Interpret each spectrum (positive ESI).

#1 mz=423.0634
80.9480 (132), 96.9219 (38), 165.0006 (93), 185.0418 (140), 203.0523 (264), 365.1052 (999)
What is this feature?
Reads as metal adduct ion. (p = 0.55). tR 0.4 min.

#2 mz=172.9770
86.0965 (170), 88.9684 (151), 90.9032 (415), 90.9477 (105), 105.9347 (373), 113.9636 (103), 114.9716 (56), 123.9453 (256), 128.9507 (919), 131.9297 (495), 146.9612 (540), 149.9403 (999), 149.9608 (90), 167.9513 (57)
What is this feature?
Reads as inorganic or metal-containing ion. (p = 0.80). tR 0.5 min.

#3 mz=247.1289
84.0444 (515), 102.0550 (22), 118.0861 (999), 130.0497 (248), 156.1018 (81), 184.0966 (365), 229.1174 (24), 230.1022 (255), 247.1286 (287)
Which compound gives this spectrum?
[M+H]+ of C10H18N2O5, probably gamma-glutamylvaline, CC(C)C(NC(=O)CCC(N)C(=O)O)C(=O)O. Class: Carboxylic acids and derivatives. (p = 0.72). tR 0.5 min.
Annotated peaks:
84.0444 C4H6NO+
118.0861 C5H12NO2+
130.0497 C5H8NO3+
156.1018 C8H14NO2+ (loss of C2H5NO3)
184.0966 C9H14NO3+ (loss of CH5NO2)
230.1022 C10H16NO5+ (loss of NH3)
247.1286 C10H19N2O5+ precursor
Possible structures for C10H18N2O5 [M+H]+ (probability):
gamma-glutamylvaline, CC(C)C(NC(=O)CCC(N)C(=O)O)C(=O)O, p=72%
2-amino-5-[[(1S)-1-carboxybutyl]amino]-5-oxopentanoic acid, CCCC(NC(=O)CCC(N)C(=O)O)C(=O)O, p=8%
none of these, p=20%

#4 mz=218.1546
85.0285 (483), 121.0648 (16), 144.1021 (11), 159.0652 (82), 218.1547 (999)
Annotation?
No annotation. tR 0.5 min.

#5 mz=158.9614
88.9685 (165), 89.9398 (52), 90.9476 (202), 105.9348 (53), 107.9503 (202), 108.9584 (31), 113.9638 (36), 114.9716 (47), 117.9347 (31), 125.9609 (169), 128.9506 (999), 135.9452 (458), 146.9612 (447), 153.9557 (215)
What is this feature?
Reads as inorganic or metal-containing ion. (p = 0.80). tR 0.6 min.

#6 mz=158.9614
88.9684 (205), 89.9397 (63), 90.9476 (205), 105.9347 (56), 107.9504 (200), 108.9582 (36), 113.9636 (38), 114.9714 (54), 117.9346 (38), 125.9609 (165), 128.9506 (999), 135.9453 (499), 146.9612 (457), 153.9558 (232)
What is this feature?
Reads as inorganic or metal-containing ion. (p = 0.80). tR 1.0 min.

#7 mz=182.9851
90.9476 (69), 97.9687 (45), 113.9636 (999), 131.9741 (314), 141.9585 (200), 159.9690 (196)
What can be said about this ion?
Reads as inorganic or metal-containing ion. (p = 0.80). tR 1.1 min.

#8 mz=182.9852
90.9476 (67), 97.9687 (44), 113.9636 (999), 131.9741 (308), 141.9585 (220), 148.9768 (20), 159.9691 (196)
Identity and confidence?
Reads as inorganic or metal-containing ion. (p = 0.80). tR 1.5 min.

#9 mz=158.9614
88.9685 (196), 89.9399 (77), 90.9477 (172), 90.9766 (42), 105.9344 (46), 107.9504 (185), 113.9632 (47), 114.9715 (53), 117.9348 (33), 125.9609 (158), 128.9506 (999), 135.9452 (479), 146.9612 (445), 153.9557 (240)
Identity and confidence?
Reads as inorganic or metal-containing ion. (p = 0.80). tR 1.6 min.

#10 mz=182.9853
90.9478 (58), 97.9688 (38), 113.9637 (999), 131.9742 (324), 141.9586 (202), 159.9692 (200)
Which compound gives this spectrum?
Reads as inorganic or metal-containing ion. (p = 0.80). tR 2.3 min.

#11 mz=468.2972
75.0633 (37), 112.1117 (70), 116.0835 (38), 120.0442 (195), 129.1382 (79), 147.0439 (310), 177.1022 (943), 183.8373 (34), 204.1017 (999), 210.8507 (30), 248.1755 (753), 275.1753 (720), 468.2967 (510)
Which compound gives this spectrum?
Fragments with one fitting formula: 129.1382 C7H17N2+, 112.1117 C7H14N+. Candidate ion formulas, none certain: C26H38N5O3+ (score 0.18, explains 91%). tR 2.3 min.

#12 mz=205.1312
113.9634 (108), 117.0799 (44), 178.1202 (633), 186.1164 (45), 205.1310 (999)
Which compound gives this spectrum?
Composition C10H18N2NaO+; not identified further. A better scan would help confirm this. (p = 0.93). tR 3.0 min.
Annotated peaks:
178.1202 C9H17NNaO+ (loss of HCN)
205.1310 C10H18N2NaO+ precursor

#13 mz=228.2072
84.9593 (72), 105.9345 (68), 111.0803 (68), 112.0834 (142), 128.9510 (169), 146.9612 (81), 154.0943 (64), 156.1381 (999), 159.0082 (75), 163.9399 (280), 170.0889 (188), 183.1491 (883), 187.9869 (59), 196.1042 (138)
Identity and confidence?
Ion formula probably C12H26N3O+. This spectrum alone may not be enough to confirm it. (p = 0.71). tR 3.0 min.
Annotated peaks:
111.0803 C7H11O+
156.1381 C9H18NO+ (loss of C3H8N2)
183.1491 C10H19N2O+ (loss of C2H7N)

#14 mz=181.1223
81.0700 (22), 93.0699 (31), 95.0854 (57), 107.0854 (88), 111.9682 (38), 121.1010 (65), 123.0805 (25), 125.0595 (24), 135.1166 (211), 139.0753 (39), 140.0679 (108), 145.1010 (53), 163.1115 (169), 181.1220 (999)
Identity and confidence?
[M+H]+ of C11H16O2, probably Dihydroactinidiolide, CC1(C)CCCC2(C)OC(=O)C=C12. (p = 0.82). tR 3.7 min.
Annotated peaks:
81.0700 C6H9+
93.0699 C7H9+ (loss of C4H8O2)
95.0854 C7H11+ (loss of C4H6O2)
107.0854 C8H11+ (loss of C3H6O2)
121.1010 C9H13+ (loss of C2H4O2)
123.0805 C8H11O+ (loss of C3H6O)
125.0595 C7H9O2+ (loss of C4H8)
135.1166 C10H15+ (loss of CH2O2)
139.0753 C8H11O2+ (loss of C3H6)
145.1010 C11H13+ (loss of 2 H2O)
163.1115 C11H15O+ (loss of H2O)
181.1220 C11H17O2+ precursor
Possible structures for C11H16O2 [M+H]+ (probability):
Dihydroactinidiolide, CC1(C)CCCC2(C)OC(=O)C=C12, p=82%
none of these, p=18%

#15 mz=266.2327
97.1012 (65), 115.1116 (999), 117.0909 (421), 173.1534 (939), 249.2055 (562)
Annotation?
[M+NH4]+ of C13H28O4, probably Tri(propylene glycol) butyl ether, CCCCOCC(C)OCC(C)OCC(C)O. Class: Organooxygen compounds. (p = 0.71). tR 3.8 min.
Annotated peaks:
97.1012 C7H13+
115.1116 C7H15O+
117.0909 C6H13O2+
173.1534 C10H21O2+ (loss of C3H11NO2)
249.2055 C13H29O4+ (loss of NH3)
Possible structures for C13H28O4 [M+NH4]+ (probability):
Tri(propylene glycol) butyl ether, CCCCOCC(C)OCC(C)OCC(C)O, p=71%
3-[3-(3-butoxypropoxy)propoxy]propan-1-ol, CCCCOCCCOCCCOCCCO, p=8%
none of these, p=21%

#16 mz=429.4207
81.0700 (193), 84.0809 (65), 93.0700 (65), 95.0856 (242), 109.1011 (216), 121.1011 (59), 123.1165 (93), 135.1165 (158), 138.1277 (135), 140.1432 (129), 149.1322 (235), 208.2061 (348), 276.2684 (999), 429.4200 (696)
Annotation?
[M+H]+ of C29H52N2; a weak lead is CC(C)=CCNCCCCN(CC=C(C)C)CC1C(C)=CCC2C(C)(C)CCCC12C or something close to it. (p = 0.51). tR 4.1 min.
Annotated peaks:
81.0700 C6H9+
84.0809 C5H10N+
93.0700 C7H9+
95.0856 C7H11+
109.1011 C8H13+
121.1011 C9H13+
123.1165 C9H15+
135.1165 C10H15+
138.1277 C9H16N+
140.1432 C9H18N+
149.1322 C11H17+
208.2061 C14H26N+
276.2684 C19H34N+
429.4200 C29H53N2+ precursor
Possible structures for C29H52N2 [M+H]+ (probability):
CC(C)=CCNCCCCN(CC=C(C)C)CC1C(C)=CCC2C(C)(C)CCCC12C, p=19%
CC(C)=CCCC(C)=CCCC(C)=CCNCCCCNCC=C(C)CCC=C(C)C (in silico), p=10%
none of these, p=71%

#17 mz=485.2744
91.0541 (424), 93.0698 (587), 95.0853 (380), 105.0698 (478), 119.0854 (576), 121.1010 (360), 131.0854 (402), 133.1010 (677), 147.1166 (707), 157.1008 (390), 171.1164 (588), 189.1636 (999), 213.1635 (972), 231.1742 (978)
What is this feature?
Tentatively the lipid MGMG 16:4 (C25H40O9, [M+H]+). (p = 0.59). tR 4.2 min.
Annotated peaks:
91.0541 C7H7+
93.0698 C7H9+
95.0853 C7H11+
105.0698 C8H9+
119.0854 C9H11+
121.1010 C9H13+
131.0854 C10H11+
133.1010 C10H13+
147.1166 C11H15+
157.1008 C12H13+
171.1164 C13H15+
189.1636 C14H21+
213.1635 C16H21+
231.1742 C16H23O+

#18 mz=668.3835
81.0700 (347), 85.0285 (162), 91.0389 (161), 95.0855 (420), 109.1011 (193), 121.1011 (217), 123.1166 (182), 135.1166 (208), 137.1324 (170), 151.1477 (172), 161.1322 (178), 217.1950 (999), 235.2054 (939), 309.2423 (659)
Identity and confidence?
Ion formula probably C31H58NO14+. tR 4.2 min.
Annotated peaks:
81.0700 C6H9+
85.0285 C4H5O2+
91.0389 C3H7O3+
95.0855 C7H11+
109.1011 C8H13+
121.1011 C9H13+
123.1166 C9H15+
135.1166 C10H15+
137.1324 C10H17+
151.1477 C11H19+
161.1322 C12H17+
217.1950 C16H25+
235.2054 C16H27O+
309.2423 C19H33O3+

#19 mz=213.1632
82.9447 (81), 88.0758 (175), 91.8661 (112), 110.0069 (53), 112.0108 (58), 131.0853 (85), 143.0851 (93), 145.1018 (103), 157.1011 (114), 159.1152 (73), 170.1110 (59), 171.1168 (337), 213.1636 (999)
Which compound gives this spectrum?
Ion formula probably C16H21+. (p = 0.79). tR 4.2 min.
Annotated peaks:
131.0853 C10H11+ (loss of C6H10)
143.0851 C11H11+ (loss of C5H10)
145.1018 C11H13+ (loss of C5H8)
157.1011 C12H13+ (loss of C4H8)
171.1168 C13H15+ (loss of C3H6)
213.1636 C16H21+ precursor

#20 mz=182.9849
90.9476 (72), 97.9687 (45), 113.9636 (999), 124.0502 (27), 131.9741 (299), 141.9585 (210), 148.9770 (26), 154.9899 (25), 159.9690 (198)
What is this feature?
Reads as inorganic or metal-containing ion. (p = 0.80). tR 4.2 min.

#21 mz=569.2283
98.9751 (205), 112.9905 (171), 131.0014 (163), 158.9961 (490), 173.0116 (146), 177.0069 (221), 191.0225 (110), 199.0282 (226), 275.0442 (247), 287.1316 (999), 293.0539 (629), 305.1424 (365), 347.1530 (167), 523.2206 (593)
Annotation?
Candidate ion formulas, none certain: C25H37N4O9S+ (score 0.10, explains 97%). tR 4.3 min.

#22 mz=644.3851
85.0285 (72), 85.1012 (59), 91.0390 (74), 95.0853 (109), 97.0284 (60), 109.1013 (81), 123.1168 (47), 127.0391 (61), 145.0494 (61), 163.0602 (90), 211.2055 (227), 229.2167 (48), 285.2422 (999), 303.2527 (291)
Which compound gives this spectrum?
Ion formula probably C29H58NO14+. tR 4.4 min.
Annotated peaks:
85.0285 C4H5O2+
85.1012 C6H13+
91.0390 C3H7O3+
95.0853 C7H11+
97.0284 C5H5O2+
109.1013 C8H13+
123.1168 C9H15+
127.0391 C6H7O3+
145.0494 C6H9O4+
163.0602 C6H11O5+
211.2055 C14H27O+
229.2167 C14H29O2+
285.2422 C17H33O3+
303.2527 C17H35O4+

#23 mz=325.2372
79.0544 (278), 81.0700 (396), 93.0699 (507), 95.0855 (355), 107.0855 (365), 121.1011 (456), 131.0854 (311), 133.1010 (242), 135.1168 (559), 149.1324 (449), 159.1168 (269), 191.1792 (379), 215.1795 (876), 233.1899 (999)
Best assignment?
Probably MG 16:3, C19H32O4, as [M+H]+. (p = 0.88). tR 4.4 min.
Annotated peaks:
79.0544 C6H7+
81.0700 C6H9+
93.0699 C7H9+
95.0855 C7H11+
107.0855 C8H11+
121.1011 C9H13+
131.0854 C10H11+
133.1010 C10H13+
135.1168 C10H15+
149.1324 C11H17+
159.1168 C12H15+
191.1792 C14H23+
215.1795 C16H23+
233.1899 C16H25O+ (loss of C3H8O3)

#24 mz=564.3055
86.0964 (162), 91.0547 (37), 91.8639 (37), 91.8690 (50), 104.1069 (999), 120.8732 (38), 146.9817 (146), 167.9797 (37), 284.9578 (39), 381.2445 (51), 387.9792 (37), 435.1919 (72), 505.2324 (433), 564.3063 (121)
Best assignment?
Tentatively the lipid LPC 20:5 (C28H48NO7P, [M+Na]+). (p = 0.66). tR 4.5 min.
Annotated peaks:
86.0964 C5H12N+
104.1069 C5H14NO+
146.9817 C2H5NaO4P+
435.1919 C21H33NaO6P+
505.2324 C25H39NaO7P+ (loss of C3H9N)
564.3063 C28H48NNaO7P+ precursor

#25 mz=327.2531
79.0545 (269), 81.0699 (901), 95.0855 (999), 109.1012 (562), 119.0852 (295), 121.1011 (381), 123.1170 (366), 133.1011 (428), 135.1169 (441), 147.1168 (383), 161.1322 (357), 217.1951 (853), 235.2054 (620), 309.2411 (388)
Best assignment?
Tentatively the lipid MG 16:2 (C19H34O4, [M+H]+). (p = 0.68). tR 4.5 min.
Annotated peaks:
79.0545 C6H7+
81.0699 C6H9+
95.0855 C7H11+
109.1012 C8H13+
119.0852 C9H11+
121.1011 C9H13+
123.1170 C9H15+
133.1011 C10H13+
135.1169 C10H15+
147.1168 C11H15+
161.1322 C12H17+
217.1951 C16H25+
235.2054 C16H27O+ (loss of C3H8O3)
309.2411 C19H33O3+ (loss of H2O)

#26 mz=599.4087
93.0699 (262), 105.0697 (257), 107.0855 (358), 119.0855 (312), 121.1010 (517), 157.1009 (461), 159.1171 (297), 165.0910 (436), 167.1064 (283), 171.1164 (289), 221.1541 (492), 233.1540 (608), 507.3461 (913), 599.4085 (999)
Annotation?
Ion formula probably C40H55O4+. (p = 0.79). tR 4.7 min.
Annotated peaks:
93.0699 C7H9+
105.0697 C8H9+
107.0855 C8H11+
119.0855 C9H11+
121.1010 C9H13+
157.1009 C12H13+
159.1171 C12H15+
165.0910 C10H13O2+
167.1064 C10H15O2+
171.1164 C13H15+
221.1541 C14H21O2+
233.1540 C15H21O2+
507.3461 C33H47O4+ (loss of C7H8)
599.4085 C40H55O4+ precursor

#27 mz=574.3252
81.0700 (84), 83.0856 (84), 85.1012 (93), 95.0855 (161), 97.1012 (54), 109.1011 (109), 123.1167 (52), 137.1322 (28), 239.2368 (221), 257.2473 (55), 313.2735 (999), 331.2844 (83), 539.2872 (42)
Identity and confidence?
Tentatively the lipid SQMG 16:0 (C25H48O11S, [M+NH4]+). (p = 0.59). tR 4.7 min.
Annotated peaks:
81.0700 C6H9+
83.0856 C6H11+
85.1012 C6H13+
95.0855 C7H11+
97.1012 C7H13+
109.1011 C8H13+
123.1167 C9H15+
239.2368 C16H31O+
257.2473 C16H33O2+
313.2735 C19H37O3+
331.2844 C19H39O4+
539.2872 C25H47O10S+ (loss of H2O + NH3)

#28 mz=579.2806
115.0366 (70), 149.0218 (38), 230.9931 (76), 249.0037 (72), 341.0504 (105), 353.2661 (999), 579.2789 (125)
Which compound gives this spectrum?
Probably SQMG 16:0, C25H48O11S, as [M+Na]+. (p = 0.73). tR 4.8 min.
Annotated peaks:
115.0366 C3H8NaO3+
341.0504 C9H18NaO10S+
353.2661 C19H38NaO4+
579.2789 C25H48NaO11S+ precursor

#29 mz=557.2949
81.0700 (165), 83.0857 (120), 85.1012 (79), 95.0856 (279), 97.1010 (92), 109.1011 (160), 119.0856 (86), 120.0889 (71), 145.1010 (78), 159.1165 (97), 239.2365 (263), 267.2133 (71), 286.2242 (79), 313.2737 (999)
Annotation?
Fragments with one fitting formula: 159.1165 C12H15+, 145.1010 C11H13+, 119.0856 C9H11+, 109.1011 C8H13+, 97.1010 C7H13+, 95.0856 C7H11+, 85.1012 C6H13+, 83.0857 C6H11+, 81.0700 C6H9+. tR 4.8 min.

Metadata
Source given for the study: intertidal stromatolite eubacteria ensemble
MS platform: Q Exactive
Preparation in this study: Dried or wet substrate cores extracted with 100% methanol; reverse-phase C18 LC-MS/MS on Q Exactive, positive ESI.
Run details: material: stromatolite substrate core; extract: methanol (100%); core depth: top; time: day 2; setting: Middle of pool; method: C18 reverse phase, positive ESI, Q Exactive
Study: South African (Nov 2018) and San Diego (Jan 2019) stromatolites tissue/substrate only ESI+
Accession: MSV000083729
